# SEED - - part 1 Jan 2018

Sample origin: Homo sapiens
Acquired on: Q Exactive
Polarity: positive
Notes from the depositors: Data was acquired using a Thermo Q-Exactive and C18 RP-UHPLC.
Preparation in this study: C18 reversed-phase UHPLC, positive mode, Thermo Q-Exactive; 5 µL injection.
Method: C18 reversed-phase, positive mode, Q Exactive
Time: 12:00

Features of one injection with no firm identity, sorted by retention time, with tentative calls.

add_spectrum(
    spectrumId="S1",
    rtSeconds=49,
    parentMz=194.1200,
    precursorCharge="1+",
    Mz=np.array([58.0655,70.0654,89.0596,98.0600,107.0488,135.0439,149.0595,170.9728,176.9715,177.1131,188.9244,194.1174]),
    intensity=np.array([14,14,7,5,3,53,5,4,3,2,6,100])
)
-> Ion C11H16NO2+, likely [M+H]+ of C11H15NO2; structure open. Estimated probability 0.80.
Peak assignments: 58.0655 C3H8N+ | 70.0654 C4H8N+ | 98.0600 C5H8NO+ (loss of C6H8O) | 107.0488 C7H7O+ (loss of C4H9NO) | 135.0439 C8H7O2+ (loss of C3H9N) | 149.0595 C9H9O2+ (loss of C2H7N) | 194.1174 C11H16NO2+ precursor
Structure candidates for C11H15NO2 [M+H]+, most likely first: Butyl 4-aminobenzoate, CCCCOC(=O)c1ccc(N)cc1 (0.20) | pentyl pyridine-4-carboxylate, CCCCCOC(=O)c1ccncc1 (0.04) | other (0.76)

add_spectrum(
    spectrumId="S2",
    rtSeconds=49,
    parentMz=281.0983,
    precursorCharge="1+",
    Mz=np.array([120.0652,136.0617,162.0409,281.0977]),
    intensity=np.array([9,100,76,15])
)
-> Tentatively 3-hydroxy-2-(7H-purin-6-ylcarbamoylamino)butanoic acid, CC(O)C(NC(=O)Nc1ncnc2nc[nH]c12)C(=O)O (C10H12N6O4, [M+H]+). Estimated probability 0.66.
Peak assignments: 120.0652 C4H10NO3+ | 136.0617 C5H6N5+ | 162.0409 C6H4N5O+ | 281.0977 C10H13N6O4+ precursor
Structure candidates for C10H12N6O4 [M+H]+, most likely first: 3-hydroxy-2-(7H-purin-6-ylcarbamoylamino)butanoic acid, CC(O)C(NC(=O)Nc1ncnc2nc[nH]c12)C(=O)O (0.66) | other (0.34)

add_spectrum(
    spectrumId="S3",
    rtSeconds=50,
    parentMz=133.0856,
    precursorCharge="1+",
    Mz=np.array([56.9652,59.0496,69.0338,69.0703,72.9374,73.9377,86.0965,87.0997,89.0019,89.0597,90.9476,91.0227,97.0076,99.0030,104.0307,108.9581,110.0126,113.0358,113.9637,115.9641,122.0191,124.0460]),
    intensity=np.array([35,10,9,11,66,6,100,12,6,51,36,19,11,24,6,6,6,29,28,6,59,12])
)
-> Mass differences fit CH2O2 + H2O to 69.0703. Fragments with one fitting formula: 89.0597 C4H9O2+, 69.0703 C5H9+, 59.0496 C3H7O+.

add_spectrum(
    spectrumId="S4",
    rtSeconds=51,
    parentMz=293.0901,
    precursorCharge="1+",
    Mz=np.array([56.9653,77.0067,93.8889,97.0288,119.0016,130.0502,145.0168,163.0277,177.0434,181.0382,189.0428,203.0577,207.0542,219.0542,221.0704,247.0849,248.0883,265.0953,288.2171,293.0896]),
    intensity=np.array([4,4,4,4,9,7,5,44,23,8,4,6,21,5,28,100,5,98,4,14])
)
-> Mass differences fit CO to 265.0953, CH2O2 to 247.0849. Fragments with one fitting formula: 130.0502 C5H8NO3+.

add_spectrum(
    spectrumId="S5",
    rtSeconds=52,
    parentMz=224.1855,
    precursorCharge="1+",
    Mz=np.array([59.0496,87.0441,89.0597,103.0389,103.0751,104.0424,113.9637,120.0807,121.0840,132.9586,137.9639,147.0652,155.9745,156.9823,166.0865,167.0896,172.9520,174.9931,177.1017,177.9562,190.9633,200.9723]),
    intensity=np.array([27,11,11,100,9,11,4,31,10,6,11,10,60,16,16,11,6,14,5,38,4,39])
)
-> Ion formula probably C10H26NO4+. This spectrum alone may not be enough to confirm it. Some main peaks are unassigned, so the spectrum may be mixed.

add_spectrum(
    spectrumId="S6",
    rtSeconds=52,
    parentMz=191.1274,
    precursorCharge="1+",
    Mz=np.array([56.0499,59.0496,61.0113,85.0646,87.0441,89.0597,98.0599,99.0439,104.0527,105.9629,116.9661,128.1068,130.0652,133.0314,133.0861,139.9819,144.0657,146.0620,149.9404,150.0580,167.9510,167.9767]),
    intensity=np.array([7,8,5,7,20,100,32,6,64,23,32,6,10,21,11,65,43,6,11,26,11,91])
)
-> Ion formula probably C9H19O4+. This scan alone may not settle the call. Some main peaks are unassigned, so the spectrum may be mixed.

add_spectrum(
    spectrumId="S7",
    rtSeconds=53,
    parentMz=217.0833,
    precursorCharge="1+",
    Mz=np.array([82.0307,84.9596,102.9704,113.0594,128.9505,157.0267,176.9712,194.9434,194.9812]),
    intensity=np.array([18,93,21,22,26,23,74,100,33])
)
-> Ion formula probably C8H18KO4+. This ion alone may not settle the call. Some main peaks are unassigned, so the spectrum may be mixed.

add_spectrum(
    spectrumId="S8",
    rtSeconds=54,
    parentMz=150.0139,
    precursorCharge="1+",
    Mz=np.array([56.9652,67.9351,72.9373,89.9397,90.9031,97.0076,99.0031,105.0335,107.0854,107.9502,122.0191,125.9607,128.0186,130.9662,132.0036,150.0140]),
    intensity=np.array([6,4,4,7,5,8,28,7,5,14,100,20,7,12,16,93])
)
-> Mass differences fit H2O to 132.0036, CO to 122.0191.

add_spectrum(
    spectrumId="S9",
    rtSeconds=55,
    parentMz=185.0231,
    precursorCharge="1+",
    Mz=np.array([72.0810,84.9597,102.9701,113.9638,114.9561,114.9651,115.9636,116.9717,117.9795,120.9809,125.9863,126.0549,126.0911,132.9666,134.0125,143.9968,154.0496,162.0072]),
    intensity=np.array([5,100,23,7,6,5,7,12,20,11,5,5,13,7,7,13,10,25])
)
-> Reads as inorganic or metal-containing ion. Estimated probability 0.80.

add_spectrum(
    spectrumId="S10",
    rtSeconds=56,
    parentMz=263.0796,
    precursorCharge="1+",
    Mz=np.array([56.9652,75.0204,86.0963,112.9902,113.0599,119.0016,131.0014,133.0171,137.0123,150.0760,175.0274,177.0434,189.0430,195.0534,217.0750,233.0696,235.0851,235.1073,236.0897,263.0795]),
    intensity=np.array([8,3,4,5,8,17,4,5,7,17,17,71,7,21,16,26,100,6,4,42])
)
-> Reads as metal adduct ion. Estimated probability 0.70.

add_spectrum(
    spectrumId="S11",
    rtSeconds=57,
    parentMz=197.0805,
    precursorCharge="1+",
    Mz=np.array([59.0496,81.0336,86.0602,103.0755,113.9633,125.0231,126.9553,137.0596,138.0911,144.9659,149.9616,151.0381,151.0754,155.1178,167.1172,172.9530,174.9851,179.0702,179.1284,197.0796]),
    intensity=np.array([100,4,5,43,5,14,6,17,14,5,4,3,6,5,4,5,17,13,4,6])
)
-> Ion formula probably C10H13O4+. Estimated probability 0.82.
Peak assignments: 59.0496 C3H7O+ | 125.0231 C6H5O3+ (loss of C4H8O) | 137.0596 C8H9O2+ (loss of C2H4O2) | 151.0754 C9H11O2+ (loss of CH2O2) | 179.0702 C10H11O3+ (loss of H2O) | 197.0796 C10H13O4+ precursor

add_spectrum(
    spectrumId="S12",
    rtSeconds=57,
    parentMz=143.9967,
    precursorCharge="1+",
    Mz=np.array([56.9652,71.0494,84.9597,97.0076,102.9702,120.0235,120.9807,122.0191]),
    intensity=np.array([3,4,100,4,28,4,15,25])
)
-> Reads as inorganic or metal-containing ion. Estimated probability 0.80.

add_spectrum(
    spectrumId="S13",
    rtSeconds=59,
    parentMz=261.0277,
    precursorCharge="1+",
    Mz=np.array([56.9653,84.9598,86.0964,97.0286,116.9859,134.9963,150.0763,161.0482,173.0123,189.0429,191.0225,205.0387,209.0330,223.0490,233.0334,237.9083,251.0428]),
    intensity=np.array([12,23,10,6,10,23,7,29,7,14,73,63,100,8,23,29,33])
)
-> Reads as calcium adduct ion (CaC8H13O7+). Estimated probability 0.77.

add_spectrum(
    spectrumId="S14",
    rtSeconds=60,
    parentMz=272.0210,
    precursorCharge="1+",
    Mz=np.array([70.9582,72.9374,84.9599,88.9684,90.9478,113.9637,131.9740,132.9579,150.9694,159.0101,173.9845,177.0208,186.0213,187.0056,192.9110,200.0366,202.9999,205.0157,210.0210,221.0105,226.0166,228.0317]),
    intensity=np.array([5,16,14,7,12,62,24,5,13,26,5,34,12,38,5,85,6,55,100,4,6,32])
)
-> Mass differences fit CO2 to 228.0317, C3H2O3 to 186.0213.

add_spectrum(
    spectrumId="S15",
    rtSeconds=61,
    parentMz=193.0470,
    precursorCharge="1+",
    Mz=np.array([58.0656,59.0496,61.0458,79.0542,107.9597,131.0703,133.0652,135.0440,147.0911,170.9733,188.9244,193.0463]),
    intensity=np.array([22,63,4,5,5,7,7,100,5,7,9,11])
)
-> Ion C8H10NaO4+, likely [M+Na]+ of C8H10O4; structure open. This ion alone may not settle the call. Estimated probability 0.80.
Peak assignments: 59.0496 C3H7O+ | 79.0542 C6H7+ | 135.0440 C8H7O2+ (loss of H3NaO2) | 193.0463 C8H10NaO4+ precursor

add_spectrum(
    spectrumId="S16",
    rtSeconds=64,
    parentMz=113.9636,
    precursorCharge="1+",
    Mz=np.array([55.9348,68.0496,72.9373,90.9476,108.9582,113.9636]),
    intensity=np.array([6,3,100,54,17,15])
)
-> Reads as iron adduct ion (FeC2H4NO+). Estimated probability 0.97.

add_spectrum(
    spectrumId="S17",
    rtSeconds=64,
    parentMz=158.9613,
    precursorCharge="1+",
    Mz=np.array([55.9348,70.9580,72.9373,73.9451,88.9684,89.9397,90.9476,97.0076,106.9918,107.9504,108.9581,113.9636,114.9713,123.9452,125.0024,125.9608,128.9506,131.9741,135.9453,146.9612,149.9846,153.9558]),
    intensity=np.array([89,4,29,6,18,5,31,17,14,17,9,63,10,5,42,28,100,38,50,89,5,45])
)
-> Reads as inorganic or metal-containing ion. Estimated probability 0.80.

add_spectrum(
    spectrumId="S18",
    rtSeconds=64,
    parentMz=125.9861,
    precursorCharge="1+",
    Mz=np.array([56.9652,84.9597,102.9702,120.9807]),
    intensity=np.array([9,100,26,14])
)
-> Reads as calcium adduct ion (CaC3H4NO2+). Estimated probability 0.65.

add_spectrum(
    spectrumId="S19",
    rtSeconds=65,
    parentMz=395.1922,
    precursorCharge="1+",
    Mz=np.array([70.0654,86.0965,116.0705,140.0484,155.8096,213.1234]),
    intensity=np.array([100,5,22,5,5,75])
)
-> Ion C18H27N4O6+, likely [M+H]+ of C18H26N4O6; structure open. Class: Polypeptides. Estimated probability 0.85.
Peak assignments: 70.0654 C4H8N+ | 86.0965 C5H12N+ | 116.0705 C5H10NO2+ | 140.0484 C10H6N+ | 213.1234 C10H17N2O3+
Structure candidates, most likely first: CC(NC(=O)C1CCC(=O)N1)C(=O)N1CCCC1C(=O)N1CCCC1C(=O)O as [M+H]+ (in silico) (0.16) | CC(NC(=O)C(N)CCC(=O)O)C(=O)N1CCCC1C(=O)N1CCCC1C(=O)O as [M+H-H2O]+ (in silico) (0.03) | other (0.81)

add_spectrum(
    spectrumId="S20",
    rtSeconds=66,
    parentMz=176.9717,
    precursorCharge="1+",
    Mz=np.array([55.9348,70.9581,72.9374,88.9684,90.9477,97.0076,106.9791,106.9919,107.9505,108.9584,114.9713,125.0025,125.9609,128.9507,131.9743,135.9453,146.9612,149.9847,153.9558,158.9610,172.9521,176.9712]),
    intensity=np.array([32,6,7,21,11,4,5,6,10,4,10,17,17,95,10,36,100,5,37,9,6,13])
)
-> Reads as inorganic or metal-containing ion. Estimated probability 0.80.

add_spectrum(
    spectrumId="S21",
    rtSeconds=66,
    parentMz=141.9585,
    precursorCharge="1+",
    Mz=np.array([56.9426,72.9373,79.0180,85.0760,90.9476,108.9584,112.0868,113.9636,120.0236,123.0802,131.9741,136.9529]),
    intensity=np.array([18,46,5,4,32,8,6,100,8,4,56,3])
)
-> Reads as inorganic or metal-containing ion. Estimated probability 0.80.

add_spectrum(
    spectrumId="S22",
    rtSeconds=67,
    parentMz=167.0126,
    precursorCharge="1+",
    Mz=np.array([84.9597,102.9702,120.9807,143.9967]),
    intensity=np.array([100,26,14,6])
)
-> Reads as inorganic or metal-containing ion. Estimated probability 0.80.
